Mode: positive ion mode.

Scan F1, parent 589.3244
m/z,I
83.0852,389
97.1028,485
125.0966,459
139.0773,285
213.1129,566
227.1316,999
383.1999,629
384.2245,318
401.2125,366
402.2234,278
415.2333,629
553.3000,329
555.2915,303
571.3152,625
Ion formula C29H49O12+; adduct and structure open. This scan alone may not settle the call. Some main peaks are unassigned, so the spectrum may be mixed. Retention 257 s.

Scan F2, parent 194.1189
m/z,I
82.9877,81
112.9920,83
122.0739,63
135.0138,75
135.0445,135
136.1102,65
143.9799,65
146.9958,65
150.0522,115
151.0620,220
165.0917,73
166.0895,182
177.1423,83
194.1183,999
Ion formula probably C11H16NO2+. Retention 257 s.

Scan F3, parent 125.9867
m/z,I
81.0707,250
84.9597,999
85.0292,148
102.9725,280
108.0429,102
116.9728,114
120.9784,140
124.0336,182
Reads as calcium adduct ion (CaC3H4NO2+). Confidence 0.65. Retention 258 s.

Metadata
Sample origin: Homo sapiens
Mass spectrometer: maXis
Preparation in this study: Stool extracted with ethanol/methanol, diluted 2x, injected in 50% MeOH. Bruker maXis Impact, C18 reversed-phase UHPLC, positive-mode LC-MS/MS.
Run details: material: stool; extract: 90% EtOH; clinical group: vaginal birth; treatment: antibiotic use within <1 week
Dataset: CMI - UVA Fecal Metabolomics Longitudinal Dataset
